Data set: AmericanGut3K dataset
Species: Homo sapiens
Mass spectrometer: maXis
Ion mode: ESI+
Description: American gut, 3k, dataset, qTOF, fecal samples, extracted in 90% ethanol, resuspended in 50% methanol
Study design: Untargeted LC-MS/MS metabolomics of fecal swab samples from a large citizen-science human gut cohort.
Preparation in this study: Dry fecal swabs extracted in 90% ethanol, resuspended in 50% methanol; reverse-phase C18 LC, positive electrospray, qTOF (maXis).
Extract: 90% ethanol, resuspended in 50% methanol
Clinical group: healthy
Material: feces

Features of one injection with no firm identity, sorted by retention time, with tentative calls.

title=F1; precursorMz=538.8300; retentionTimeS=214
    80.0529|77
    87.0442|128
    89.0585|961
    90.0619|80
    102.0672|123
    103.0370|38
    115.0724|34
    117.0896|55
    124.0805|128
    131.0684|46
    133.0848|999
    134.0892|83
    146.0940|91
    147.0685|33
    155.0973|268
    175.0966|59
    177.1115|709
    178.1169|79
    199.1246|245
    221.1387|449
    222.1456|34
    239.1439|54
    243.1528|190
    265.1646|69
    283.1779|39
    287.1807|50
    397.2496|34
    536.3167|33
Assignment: By mass alone: 89.0585 C4H9O2+, 87.0442 C4H7O2+. Commonly read as 89.0585 (polyethylene glycol unit), though other structures fit. Formula: undetermined. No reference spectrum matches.

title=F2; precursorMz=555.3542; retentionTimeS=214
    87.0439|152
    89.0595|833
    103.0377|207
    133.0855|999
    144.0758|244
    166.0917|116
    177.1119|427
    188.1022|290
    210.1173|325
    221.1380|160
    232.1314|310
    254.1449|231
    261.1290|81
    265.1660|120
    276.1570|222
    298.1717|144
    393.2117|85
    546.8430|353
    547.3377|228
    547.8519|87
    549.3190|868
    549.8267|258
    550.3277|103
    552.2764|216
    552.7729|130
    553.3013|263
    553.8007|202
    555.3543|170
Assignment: Best ion formula, uncertain: C30H51O9+. A better scan would help confirm this. Much of the strong signal is not assigned to this ion.

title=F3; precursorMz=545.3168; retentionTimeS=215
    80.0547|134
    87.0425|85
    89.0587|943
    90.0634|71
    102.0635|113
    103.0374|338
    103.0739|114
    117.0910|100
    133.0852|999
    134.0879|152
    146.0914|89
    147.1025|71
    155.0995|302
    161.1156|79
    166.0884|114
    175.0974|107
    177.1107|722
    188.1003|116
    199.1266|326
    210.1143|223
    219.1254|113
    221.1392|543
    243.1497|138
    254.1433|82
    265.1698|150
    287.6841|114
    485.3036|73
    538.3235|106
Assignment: Best ion formula, uncertain: C24H49O13+. A better scan would help confirm this. (p = 0.81).
Peak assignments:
  89.0587: C4H9O2+
  117.0910: C6H13O2+
  133.0852: C6H13O3+
  221.1392: C10H21O5+

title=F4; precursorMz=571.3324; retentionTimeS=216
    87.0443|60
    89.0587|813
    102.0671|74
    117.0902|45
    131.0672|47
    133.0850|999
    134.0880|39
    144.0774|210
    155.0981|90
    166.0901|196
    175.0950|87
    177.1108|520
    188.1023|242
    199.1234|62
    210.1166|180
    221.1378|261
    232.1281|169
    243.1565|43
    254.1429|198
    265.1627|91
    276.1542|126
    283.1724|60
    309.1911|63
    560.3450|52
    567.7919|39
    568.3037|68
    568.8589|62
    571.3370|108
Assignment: Best ion formula, uncertain: C26H51O13+. This ion alone may not settle the call. (p = 0.75).
Peak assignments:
  87.0443: C4H7O2+
  89.0587: C4H9O2+
  117.0902: C6H13O2+
  133.0850: C6H13O3+
  175.0950: C8H15O4+
  221.1378: C10H21O5+
  265.1627: C12H25O6+
  309.1911: C14H29O7+
  571.3370: precursor

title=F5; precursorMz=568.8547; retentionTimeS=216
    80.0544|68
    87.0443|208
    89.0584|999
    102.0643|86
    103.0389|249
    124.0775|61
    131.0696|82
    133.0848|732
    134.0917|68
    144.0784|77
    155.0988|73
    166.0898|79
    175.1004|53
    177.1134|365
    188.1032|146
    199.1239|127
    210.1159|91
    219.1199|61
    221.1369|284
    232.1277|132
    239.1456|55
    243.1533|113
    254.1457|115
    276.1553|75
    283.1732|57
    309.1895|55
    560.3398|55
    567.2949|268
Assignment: By mass alone: 103.0389 C4H7O3+, 87.0443 C4H7O2+. Formula: undetermined. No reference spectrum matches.

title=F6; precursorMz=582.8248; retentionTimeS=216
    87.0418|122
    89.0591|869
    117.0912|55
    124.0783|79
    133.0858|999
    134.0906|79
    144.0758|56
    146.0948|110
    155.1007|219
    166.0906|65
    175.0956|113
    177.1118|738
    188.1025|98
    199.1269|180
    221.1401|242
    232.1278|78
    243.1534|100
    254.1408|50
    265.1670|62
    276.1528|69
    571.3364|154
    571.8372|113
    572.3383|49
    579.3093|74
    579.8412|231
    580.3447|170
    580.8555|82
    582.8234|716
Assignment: By mass alone: 144.0758 C5H10N3O2+, 117.0912 C6H13O2+, 89.0591 C4H9O2+. Commonly read as 89.0591 (polyethylene glycol unit), though other structures fit. Formula: undetermined. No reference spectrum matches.

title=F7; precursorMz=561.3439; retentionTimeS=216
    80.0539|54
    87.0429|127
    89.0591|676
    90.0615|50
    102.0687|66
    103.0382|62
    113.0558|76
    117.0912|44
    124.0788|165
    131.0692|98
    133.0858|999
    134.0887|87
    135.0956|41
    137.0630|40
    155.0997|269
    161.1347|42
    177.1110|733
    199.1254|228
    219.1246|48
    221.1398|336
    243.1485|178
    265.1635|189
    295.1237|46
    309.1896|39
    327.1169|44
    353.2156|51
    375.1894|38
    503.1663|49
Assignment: Best ion formula, uncertain: C25H53O13+. (p = 0.54).
Chance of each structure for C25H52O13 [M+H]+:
  COCCOCCOCCOCCOCCOCCOCCOCCOCCOCCOCCOCCO 37%
  something else 63%
Peak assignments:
  87.0429: C4H7O2+
  89.0591: C4H9O2+
  103.0382: C4H7O3+
  117.0912: C6H13O2+
  131.0692: C6H11O3+
  133.0858: C6H13O3+
  265.1635: C12H25O6+
  353.2156: C16H33O8+

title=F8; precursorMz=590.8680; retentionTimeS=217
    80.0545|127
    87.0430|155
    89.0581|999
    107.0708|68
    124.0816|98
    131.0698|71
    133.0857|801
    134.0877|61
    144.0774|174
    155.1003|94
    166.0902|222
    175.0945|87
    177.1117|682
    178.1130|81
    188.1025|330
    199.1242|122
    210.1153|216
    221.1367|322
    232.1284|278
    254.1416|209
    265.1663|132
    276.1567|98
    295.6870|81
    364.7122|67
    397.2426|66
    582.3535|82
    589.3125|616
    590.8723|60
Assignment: By mass alone: 107.0708 C4H11O3+, 87.0430 C4H7O2+. Formula: undetermined. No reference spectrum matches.

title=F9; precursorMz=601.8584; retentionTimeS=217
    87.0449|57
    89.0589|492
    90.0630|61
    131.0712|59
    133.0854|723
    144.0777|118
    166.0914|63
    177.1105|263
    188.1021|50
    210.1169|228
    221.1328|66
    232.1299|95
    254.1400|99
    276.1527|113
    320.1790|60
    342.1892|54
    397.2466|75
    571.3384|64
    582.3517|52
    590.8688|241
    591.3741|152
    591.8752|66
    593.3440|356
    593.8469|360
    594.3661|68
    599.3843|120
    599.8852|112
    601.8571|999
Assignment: By mass alone: 89.0589 C4H9O2+, 87.0449 C4H7O2+. Commonly read as 89.0589 (polyethylene glycol unit), though other structures fit. Formula: undetermined. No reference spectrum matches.

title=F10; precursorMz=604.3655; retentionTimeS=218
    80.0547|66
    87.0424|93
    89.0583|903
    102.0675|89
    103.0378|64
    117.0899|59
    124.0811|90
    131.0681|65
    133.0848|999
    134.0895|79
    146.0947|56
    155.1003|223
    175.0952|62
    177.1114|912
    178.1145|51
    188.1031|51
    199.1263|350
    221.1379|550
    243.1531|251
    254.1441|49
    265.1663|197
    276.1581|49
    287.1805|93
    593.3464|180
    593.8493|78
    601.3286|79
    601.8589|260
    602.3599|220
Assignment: Best ion formula, uncertain: C30H54NO11+. A better scan would help confirm this. (p = 0.87).
Peak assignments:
  103.0378: C4H7O3+
  117.0899: C6H13O2+
  133.0848: C6H13O3+
  175.0952: C8H15O4+
  221.1379: C10H21O5+
  265.1663: C15H23NO3+•
  276.1581: C16H22NO3+
  287.1805: C22H23+

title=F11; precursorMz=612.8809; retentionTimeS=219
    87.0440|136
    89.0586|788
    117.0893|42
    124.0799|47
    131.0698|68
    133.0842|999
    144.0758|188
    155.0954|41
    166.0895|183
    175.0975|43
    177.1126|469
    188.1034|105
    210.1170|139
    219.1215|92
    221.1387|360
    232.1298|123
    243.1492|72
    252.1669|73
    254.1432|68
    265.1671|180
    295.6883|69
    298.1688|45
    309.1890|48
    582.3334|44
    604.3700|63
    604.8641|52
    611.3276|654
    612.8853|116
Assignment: By mass alone: 144.0758 C5H10N3O2+, 89.0586 C4H9O2+, 87.0440 C4H7O2+. Commonly read as 89.0586 (polyethylene glycol unit), though other structures fit. Formula: undetermined. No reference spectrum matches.

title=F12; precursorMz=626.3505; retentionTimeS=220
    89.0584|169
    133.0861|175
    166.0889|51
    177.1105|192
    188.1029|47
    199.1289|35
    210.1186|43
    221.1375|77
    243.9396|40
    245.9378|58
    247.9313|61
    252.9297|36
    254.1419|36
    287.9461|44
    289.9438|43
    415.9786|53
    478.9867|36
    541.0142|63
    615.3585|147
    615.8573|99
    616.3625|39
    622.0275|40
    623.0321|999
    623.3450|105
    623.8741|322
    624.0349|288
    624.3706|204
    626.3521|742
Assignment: Best ion formula, uncertain: C30H53NNaO11+. This ion alone may not settle the call. Much of the strong signal is not assigned to this ion.

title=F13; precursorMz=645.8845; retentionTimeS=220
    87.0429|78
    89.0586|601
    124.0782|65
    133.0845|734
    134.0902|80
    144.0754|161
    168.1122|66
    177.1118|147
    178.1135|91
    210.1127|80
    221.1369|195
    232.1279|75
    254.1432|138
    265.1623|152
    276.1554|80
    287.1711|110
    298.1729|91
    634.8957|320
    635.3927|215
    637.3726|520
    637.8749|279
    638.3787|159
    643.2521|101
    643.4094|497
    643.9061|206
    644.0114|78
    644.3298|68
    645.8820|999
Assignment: By mass alone: 168.1122 C8H14N3O+, 89.0586 C4H9O2+, 87.0429 C4H7O2+. Commonly read as 89.0586 (polyethylene glycol unit), though other structures fit. Formula: undetermined. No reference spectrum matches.

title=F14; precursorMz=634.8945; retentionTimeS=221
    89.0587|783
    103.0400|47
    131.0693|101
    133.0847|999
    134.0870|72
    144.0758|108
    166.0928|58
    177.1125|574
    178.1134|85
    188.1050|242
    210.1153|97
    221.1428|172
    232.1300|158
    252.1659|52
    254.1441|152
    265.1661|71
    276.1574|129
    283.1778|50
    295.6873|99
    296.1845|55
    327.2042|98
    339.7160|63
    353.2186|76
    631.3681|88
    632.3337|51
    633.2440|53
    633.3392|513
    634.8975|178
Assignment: By mass alone: 144.0758 C5H10N3O2+, 89.0587 C4H9O2+. Commonly read as 89.0587 (polyethylene glycol unit), though other structures fit. Formula: undetermined. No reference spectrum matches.

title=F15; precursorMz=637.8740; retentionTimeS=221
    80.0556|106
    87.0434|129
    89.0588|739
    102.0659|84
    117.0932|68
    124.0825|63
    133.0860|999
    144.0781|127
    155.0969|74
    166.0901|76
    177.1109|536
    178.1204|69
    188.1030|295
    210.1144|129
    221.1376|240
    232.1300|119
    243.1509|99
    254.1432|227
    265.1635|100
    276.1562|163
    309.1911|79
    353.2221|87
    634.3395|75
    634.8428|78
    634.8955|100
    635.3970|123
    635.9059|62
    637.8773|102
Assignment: By mass alone: 133.0860 C6H13O3+, 89.0588 C4H9O2+, 87.0434 C4H7O2+. Commonly read as 133.0860 (polyethylene glycol unit), 89.0588 (polyethylene glycol unit), though other structures fit. Formula: undetermined. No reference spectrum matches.

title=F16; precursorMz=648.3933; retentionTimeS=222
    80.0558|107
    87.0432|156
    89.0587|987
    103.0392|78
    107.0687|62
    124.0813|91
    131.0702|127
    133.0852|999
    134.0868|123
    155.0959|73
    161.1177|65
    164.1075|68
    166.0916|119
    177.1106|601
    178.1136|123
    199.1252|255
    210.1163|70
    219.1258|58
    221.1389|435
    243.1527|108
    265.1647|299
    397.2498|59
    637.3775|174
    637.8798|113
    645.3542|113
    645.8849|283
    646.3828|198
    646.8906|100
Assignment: Best ion formula, uncertain: C32H58NO12+. A better scan would help confirm this. (p = 0.78).
Peak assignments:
  87.0432: C4H7O2+
  89.0587: C4H9O2+
  103.0392: C4H7O3+
  131.0702: C6H11O3+
  133.0852: C6H13O3+
  161.1177: C8H17O3+
  164.1075: C10H14NO+
  221.1389: C10H21O5+
  265.1647: C12H25O6+

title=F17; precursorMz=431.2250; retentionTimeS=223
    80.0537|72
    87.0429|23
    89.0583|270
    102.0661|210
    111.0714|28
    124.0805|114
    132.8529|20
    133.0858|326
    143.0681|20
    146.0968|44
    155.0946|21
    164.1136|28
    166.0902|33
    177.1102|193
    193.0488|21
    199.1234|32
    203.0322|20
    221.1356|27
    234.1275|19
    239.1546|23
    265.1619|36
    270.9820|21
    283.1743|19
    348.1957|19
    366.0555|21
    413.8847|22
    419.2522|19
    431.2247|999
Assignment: Best ion formula, uncertain: C19H36NaO9+. This ion alone may not settle the call.

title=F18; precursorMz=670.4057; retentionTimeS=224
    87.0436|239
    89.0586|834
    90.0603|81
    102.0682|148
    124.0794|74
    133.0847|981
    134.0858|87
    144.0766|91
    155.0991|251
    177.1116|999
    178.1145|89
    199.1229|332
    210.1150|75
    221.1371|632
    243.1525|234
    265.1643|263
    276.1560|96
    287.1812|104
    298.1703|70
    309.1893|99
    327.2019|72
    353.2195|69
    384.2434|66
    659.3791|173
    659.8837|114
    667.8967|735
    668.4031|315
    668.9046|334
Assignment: By mass alone: 89.0586 C4H9O2+, 87.0436 C4H7O2+. Commonly read as 89.0586 (polyethylene glycol unit), though other structures fit. Formula: undetermined. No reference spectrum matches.

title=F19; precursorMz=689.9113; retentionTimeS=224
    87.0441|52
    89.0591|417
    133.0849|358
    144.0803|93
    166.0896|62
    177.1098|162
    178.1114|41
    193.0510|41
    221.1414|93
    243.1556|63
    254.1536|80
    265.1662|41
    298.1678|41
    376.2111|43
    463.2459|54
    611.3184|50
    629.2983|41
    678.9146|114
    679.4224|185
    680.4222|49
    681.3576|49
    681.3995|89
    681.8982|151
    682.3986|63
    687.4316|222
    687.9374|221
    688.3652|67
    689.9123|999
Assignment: By mass alone: 144.0803 C10H10N+, 89.0591 C4H9O2+, 87.0441 C4H7O2+. Commonly read as 89.0591 (polyethylene glycol unit), though other structures fit. Formula: undetermined. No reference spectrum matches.
